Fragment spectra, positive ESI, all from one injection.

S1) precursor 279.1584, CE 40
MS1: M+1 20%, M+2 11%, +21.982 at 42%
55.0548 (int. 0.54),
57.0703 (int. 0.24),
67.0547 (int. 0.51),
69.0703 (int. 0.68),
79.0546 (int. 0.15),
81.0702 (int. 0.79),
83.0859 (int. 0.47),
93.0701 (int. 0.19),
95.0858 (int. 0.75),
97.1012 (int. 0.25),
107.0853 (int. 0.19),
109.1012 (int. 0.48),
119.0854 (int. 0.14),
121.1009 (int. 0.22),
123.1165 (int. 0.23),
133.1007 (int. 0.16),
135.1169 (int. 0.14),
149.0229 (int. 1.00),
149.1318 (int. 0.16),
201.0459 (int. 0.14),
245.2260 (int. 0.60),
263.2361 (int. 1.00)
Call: Likely formula C16H22O4 ([M+H]+, ion C16H23O4+). Class: Benzene and substituted derivatives. (p = 0.98). Observed at 6.2 min.
Peak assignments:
149.1318 C11H17+
149.0229 C8H5O3+
135.1169 C10H15+
133.1007 C10H13+
123.1165 C9H15+
121.1009 C9H13+
119.0854 C9H11+
109.1012 C8H13+
107.0853 C8H11+
97.1012 C7H13+
95.0858 C7H11+
93.0701 C7H9+
83.0859 C6H11+
81.0702 C6H9+
79.0546 C6H7+
69.0703 C5H9+
67.0547 C5H7+
57.0703 C4H9+
55.0548 C4H7+
Candidates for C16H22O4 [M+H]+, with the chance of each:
Dibutyl phthalate, CCCCOC(=O)c1ccccc1C(=O)OCCCC: 0.30
Diisobutyl phthalate, CC(C)COC(=O)c1ccccc1C(=O)OCC(C)C: 0.11
none of these: 0.59

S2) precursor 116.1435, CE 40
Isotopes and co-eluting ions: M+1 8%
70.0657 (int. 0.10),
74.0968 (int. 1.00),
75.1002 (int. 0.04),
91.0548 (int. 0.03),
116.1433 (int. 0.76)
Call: Likely formula C7H17N ([M+H]+, ion C7H18N+). Class: Organonitrogen compounds. (p = 0.89). Observed at 6.1 min.
Peak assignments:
116.1433 precursor
74.0968 C4H12N+ (loss of C3H6)
Candidates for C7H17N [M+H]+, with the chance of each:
Butylisopropylamine, CCCCNC(C)C: 0.17
methanidyl(dipropyl)azanium, [CH2-][NH+](CCC)CCC: 0.03
none of these: 0.80

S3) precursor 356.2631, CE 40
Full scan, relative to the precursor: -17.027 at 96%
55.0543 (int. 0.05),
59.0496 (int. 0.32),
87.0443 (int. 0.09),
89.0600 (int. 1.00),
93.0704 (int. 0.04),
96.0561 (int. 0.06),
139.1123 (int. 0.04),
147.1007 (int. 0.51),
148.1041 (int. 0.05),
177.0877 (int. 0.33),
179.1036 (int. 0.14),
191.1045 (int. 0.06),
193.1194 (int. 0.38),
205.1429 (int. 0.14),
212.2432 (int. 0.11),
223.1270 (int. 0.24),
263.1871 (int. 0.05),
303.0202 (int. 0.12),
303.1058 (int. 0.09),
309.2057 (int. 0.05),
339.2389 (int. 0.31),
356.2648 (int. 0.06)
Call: Likely formula C16H34O7 ([M+NH4]+, ion C16H38NO7+). Observed at 6.1 min.

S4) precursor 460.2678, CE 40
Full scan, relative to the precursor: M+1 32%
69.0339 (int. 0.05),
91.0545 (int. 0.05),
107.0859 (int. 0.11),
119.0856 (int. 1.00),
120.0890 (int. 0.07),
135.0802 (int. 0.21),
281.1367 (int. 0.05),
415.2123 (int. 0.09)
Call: Small ions: 119.0856 C9H11+, 107.0859 C8H11+, 69.0339 C4H5O+. Formula: undetermined. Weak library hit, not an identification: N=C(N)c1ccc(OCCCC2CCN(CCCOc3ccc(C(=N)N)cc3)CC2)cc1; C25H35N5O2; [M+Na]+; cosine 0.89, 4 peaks. Observed at 6.1 min.

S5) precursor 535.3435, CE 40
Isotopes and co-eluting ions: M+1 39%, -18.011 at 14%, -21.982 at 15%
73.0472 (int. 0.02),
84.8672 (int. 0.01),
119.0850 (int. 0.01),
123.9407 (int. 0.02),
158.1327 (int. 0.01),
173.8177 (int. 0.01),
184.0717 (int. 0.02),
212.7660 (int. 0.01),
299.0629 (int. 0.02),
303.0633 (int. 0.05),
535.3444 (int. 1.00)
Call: Likely siloxane background ion. A better scan would help confirm this. (p = 0.93). Observed at 6.1 min.

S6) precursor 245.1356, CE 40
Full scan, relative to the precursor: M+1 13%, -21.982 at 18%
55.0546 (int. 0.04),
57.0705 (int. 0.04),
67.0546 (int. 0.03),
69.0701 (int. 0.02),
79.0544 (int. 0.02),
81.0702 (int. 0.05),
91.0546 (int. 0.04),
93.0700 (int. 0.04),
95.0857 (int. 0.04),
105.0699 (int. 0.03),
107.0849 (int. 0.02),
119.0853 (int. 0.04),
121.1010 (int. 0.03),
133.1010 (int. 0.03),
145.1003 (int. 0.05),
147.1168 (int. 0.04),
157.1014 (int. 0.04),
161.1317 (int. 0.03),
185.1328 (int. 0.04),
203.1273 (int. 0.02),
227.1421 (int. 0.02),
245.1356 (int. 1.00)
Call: Small ions: 157.1014 C12H13+, 147.1168 C11H15+, 133.1010 C10H13+, 121.1010 C9H13+, 119.0853 C9H11+, 105.0699 C8H9+, 95.0857 C7H11+, 93.0700 C7H9+, 91.0546 C7H7+, 81.0702 C6H9+, 79.0544 C6H7+, 69.0701 C5H9+, 67.0546 C5H7+, 57.0705 C4H9+, 55.0546 C4H7+. Formula: undetermined. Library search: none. Observed at 6.2 min.

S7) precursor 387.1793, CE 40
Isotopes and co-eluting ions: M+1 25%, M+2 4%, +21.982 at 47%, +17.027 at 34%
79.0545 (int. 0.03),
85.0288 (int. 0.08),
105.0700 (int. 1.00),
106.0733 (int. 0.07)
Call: [M+H]+ of C22H26O6; best candidate, uncertain: Cc1ccc(C2OC3COC(c4ccc(C)cc4)OC3C(C(O)CO)O2)cc1. (p = 0.59). Observed at 6.2 min.
Peak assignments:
105.0700 C8H9+
85.0288 C4H5O2+
Candidates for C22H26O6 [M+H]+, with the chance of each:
Cc1ccc(C2OC3COC(c4ccc(C)cc4)OC3C(C(O)CO)O2)cc1: 0.59
none of these: 0.41

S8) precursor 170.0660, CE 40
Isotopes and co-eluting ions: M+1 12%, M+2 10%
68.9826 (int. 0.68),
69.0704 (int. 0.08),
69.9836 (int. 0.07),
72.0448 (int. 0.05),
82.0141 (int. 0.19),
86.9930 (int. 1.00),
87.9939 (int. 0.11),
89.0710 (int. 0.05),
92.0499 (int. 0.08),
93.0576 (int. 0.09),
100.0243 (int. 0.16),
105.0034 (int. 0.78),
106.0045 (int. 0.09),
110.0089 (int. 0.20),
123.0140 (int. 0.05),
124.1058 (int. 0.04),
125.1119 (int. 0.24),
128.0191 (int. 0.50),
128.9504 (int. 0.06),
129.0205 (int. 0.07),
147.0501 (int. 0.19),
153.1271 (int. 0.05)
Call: Likely magnesium adduct ion: MgC6H12NO3+. (p = 0.84). Observed at 6.2 min.

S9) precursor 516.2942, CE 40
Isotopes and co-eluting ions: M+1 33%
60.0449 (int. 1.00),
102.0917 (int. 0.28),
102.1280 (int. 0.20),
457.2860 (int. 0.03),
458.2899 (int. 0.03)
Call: Ranked ion formulas (unconfirmed): C29H42NO7+ (score 0.82, explains 72%). Assuming C29H42NO7+: main product ions: 102.1280 C6H16N+, 102.0917 C5H12NO+, 60.0449 C2H6NO+. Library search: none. Observed at 6.2 min.

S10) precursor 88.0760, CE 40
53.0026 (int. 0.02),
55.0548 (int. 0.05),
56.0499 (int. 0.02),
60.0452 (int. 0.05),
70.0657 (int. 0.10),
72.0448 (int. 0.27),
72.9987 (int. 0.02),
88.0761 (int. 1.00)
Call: Likely formula C4H9NO ([M+H]+, ion C4H10NO+). (p = 0.88) The spectrum may be mixed. Observed at 6.1 min.
Peak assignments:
88.0761 precursor
72.0448 C3H6NO+ (loss of CH4)
70.0657 C4H8N+ (loss of H2O)
60.0452 C2H6NO+ (loss of C2H4)
56.0499 C3H6N+ (loss of CH4O)
Candidates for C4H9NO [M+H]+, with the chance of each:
Butyramide, CCCC(N)=O: 0.18
Dimethylacetamide, CC(=O)N(C)C: 0.15
Isobutyramide, CC(C)C(N)=O: 0.06
3-aminobut-3-en-1-ol, C=C(N)CCO: 0.06
none of these: 0.55

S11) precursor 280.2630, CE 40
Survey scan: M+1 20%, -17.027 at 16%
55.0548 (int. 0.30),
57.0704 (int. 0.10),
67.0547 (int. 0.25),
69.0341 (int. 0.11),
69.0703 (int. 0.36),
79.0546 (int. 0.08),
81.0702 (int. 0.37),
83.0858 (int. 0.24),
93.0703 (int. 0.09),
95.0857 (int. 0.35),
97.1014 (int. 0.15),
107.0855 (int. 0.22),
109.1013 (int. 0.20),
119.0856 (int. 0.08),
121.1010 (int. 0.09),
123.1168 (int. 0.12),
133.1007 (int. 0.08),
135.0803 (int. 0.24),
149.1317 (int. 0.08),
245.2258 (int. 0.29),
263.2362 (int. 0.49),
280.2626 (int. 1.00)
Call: Tentatively the lipid FA 18:2 amide (C18H33NO, [M+H]+). (p = 0.65). Observed at 6.1 min.
Peak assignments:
280.2626 precursor
263.2362 C18H31O+ (loss of NH3)
245.2258 C18H29+ (loss of H2O + NH3)
149.1317 C11H17+
135.0803 C9H11O+
133.1007 C10H13+
123.1168 C9H15+
121.1010 C9H13+
119.0856 C9H11+
109.1013 C8H13+
107.0855 C8H11+
97.1014 C7H13+
95.0857 C7H11+
93.0703 C7H9+
83.0858 C6H11+
81.0702 C6H9+
79.0546 C6H7+
69.0703 C5H9+
69.0341 C4H5O+
67.0547 C5H7+
57.0704 C4H9+
55.0548 C4H7+

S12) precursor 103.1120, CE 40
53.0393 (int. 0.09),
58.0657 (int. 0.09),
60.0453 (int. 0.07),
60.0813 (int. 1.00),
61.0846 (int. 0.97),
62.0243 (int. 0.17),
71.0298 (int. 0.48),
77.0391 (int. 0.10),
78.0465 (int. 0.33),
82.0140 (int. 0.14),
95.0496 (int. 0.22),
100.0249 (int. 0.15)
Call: Tentative composition C6H15O+. This ion alone may not settle the call. The spectrum may be mixed. Observed at 6.1 min.

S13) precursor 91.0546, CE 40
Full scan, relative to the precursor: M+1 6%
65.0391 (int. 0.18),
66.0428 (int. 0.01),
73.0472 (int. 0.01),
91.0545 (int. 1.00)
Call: Tentative composition C7H7+. (p = 0.85). Observed at 6.1 min.
Peak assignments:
91.0545 precursor
65.0391 C5H5+ (loss of C2H2)

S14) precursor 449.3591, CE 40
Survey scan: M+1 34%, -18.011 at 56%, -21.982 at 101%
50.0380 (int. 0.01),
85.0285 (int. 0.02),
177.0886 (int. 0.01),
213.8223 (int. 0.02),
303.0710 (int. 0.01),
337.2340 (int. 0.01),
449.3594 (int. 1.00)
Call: Tentative composition C26H50NaO4+. This ion alone may not settle the call. (p = 0.83). Observed at 6.2 min.
Peak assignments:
449.3594 precursor
337.2340 C18H34NaO4+
177.0886 C9H14NaO2+
85.0285 C4H5O2+

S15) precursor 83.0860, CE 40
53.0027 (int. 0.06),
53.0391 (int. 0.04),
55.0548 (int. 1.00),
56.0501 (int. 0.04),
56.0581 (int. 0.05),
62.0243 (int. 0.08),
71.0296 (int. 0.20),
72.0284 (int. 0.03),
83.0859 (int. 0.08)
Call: Mass differences fit C2H4 to 55.0548. Small ions: 55.0548 C4H7+. Formula: undetermined. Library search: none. The spectrum may be mixed. Observed at 6.2 min.

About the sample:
Species: Homo sapiens
Mass spectrometer: Thermo Q Exactive HF-X Orbitrap
Strain: SNU-668 Erastin-resistant
Genotype: non-targeting control shRNA
Method: positive ion mode
Material: gastric cancer cells
Run details: chromatography: Reversed phase; ACQUITY UPLC HSS T3 (100 x 2.1 mm, 1.8 µm); sample source: NC6
Data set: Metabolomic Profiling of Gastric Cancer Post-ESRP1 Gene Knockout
